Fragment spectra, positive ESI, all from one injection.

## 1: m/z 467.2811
**big peaks (>50%)** 116.069 [C5H10NO2+], 129.102, 467.283 [precursor]
**mid-size peaks (10-50%)** 128.107 [C7H14NO+], 132.101 [C6H14NO2+], 156.079, 257.198, 340.258, 354.201, 385.292
ID: Tentative composition C21H40N4NaO6+. This ion alone may not settle the call. It comes off at 5.9 min.

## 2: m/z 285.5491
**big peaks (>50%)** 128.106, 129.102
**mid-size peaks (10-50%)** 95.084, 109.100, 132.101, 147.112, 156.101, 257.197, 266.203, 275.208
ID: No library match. No confident formula. It comes off at 5.9 min.

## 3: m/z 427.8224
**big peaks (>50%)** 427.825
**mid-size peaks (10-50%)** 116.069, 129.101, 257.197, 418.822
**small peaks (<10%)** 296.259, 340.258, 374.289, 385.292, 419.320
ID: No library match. No confident formula. Small ions: 116.069 C5H10NO2+. It comes off at 5.9 min.

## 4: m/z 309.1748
**big peaks (>50%)** 129.102
**mid-size peaks (10-50%)** 95.085 [C7H11+], 120.079, 129.069 [C10H9+], 131.048 [C9H7O+], 146.058, 156.080 [C11H10N+], 194.097, 257.196, 295.107
ID: C14H26N2NaO4+; most likely C14H26N2O4 as [M+Na]+. No structure assigned. This scan alone may not settle the call. It comes off at 5.9 min.

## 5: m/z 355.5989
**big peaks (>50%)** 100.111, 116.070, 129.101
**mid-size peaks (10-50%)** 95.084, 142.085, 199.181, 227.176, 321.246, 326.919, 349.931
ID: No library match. No confident formula. Small ions: 116.070 C5H10NO2+, 100.111 C6H14N+. It comes off at 6.0 min.

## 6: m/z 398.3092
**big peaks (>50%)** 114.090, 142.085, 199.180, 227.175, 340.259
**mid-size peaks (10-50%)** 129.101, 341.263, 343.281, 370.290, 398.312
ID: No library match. No confident formula. It comes off at 6.0 min.

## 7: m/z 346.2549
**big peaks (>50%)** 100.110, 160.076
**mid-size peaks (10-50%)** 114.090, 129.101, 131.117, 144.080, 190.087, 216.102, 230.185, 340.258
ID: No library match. Tentative formulas, best first: C18H36NO5+ (64% of fragment height). Small ions: 100.110 C6H14N+. It comes off at 6.0 min.

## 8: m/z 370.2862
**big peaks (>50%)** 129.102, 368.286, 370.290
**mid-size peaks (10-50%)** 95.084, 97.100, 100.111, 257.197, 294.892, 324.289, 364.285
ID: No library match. No confident formula. Small ions: 100.111 C6H14N+, 97.100 C7H13+. It comes off at 6.1 min.

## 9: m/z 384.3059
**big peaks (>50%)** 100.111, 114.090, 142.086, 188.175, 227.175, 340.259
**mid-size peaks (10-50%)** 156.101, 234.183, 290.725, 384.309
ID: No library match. Tentative formulas, best first: C22H42NO4+ (72% of fragment height). Small ions: 100.111 C6H14N+. It comes off at 6.1 min.

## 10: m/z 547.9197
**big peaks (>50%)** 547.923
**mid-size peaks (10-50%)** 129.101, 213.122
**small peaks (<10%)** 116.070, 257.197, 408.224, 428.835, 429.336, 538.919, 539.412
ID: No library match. No confident formula. Small ions: 116.070 C5H10NO2+. It comes off at 6.1 min.

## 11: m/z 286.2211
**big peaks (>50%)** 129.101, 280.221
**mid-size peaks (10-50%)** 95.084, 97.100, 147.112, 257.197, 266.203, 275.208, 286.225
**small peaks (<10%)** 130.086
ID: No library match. No confident formula. Small ions: 97.100 C7H13+. It comes off at 6.1 min.

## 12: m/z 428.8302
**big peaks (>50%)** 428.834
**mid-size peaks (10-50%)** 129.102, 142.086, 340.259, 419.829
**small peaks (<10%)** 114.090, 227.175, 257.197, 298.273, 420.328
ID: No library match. No confident formula. It comes off at 6.2 min.

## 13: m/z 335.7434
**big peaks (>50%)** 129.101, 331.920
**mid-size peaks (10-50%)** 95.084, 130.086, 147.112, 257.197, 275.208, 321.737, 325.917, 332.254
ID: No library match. No confident formula. It comes off at 6.2 min.

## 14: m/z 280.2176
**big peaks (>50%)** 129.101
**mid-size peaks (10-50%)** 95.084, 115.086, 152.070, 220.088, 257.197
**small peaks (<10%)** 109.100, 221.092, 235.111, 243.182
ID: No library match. No confident formula. It comes off at 6.2 min.

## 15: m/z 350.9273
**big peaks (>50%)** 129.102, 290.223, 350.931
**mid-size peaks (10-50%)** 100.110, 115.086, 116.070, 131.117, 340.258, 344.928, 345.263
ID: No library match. No confident formula. Small ions: 116.070 C5H10NO2+, 115.086 C5H11N2O+, 100.110 C6H14N+. It comes off at 6.2 min.

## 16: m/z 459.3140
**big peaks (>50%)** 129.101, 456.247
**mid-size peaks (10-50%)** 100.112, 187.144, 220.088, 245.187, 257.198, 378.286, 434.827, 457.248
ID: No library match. No confident formula. Small ions: 100.112 C6H14N+. It comes off at 6.2 min.

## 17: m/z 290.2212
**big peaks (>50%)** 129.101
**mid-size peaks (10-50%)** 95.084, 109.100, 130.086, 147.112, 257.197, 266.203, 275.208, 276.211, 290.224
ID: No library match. Tentative formulas, best first: C17H28N3O+ (60% of fragment height). It comes off at 6.2 min.

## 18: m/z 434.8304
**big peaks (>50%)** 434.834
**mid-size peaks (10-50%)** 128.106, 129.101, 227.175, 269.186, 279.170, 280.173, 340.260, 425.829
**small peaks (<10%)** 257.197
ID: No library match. No confident formula. It comes off at 6.2 min.

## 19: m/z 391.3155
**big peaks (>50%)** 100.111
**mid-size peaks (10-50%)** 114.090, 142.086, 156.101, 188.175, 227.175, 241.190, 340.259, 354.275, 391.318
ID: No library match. Tentative formulas, best first: C20H43N2O5+ (69% of fragment height). Small ions: 100.111 C6H14N+. It comes off at 6.3 min.

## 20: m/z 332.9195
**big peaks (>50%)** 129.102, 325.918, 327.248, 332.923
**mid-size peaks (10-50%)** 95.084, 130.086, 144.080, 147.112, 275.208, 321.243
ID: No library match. No confident formula. It comes off at 6.3 min.

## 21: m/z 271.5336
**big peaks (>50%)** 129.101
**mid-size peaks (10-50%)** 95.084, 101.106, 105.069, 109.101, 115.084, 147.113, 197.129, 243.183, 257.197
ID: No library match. No confident formula. It comes off at 6.3 min.

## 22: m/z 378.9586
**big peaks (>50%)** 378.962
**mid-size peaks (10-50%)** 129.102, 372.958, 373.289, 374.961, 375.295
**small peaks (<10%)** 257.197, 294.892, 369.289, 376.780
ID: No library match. No confident formula. It comes off at 6.3 min.

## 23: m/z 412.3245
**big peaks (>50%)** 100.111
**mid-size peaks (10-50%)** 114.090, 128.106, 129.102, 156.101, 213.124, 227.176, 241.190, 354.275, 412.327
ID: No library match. No confident formula. Small ions: 100.111 C6H14N+. It comes off at 6.3 min.

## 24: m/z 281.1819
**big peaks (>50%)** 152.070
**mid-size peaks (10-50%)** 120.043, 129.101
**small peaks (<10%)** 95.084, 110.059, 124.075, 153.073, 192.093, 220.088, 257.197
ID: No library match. Tentative formulas, best first: C15H25N2O3+ (72% of fragment height). It comes off at 6.3 min.

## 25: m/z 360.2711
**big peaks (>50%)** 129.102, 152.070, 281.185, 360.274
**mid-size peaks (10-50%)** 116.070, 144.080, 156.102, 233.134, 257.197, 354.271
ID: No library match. No confident formula. Small ions: 116.070 C5H10NO2+. It comes off at 6.4 min.

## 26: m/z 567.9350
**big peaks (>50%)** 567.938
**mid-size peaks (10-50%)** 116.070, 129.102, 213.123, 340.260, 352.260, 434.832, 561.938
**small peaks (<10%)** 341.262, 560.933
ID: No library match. No confident formula. Small ions: 116.070 C5H10NO2+. It comes off at 6.4 min.

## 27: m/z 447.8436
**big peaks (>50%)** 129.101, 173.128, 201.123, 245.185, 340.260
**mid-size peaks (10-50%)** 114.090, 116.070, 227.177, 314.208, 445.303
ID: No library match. No confident formula. Small ions: 116.070 C5H10NO2+. It comes off at 6.4 min.

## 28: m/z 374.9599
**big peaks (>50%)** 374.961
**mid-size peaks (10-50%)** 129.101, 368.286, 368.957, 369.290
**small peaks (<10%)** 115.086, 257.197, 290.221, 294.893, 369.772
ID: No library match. No confident formula. Small ions: 115.086 C5H11N2O+. It comes off at 6.4 min.

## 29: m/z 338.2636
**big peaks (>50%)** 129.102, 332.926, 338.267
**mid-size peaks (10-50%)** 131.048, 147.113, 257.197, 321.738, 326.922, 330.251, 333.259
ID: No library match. No confident formula. It comes off at 6.4 min.

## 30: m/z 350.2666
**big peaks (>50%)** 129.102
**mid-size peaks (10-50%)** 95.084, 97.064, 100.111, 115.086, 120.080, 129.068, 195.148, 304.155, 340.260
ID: Ion formula C21H36NO3+; adduct and structure open. This scan alone may not settle the call. Much of the strong signal is not assigned to this ion. It comes off at 6.4 min.

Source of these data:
Sample origin: Photorhabdus or Xenorhabdus
Mass spectrometer: impact
Study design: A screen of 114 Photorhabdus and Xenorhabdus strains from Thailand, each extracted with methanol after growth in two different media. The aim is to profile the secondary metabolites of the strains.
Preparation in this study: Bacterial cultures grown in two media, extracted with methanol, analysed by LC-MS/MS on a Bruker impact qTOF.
This injection: material: bacterial culture extract; method: Bruker impact qTOF LC-MS/MS; extract: methanol
Title: PhotoXeno Thai screen
Tags: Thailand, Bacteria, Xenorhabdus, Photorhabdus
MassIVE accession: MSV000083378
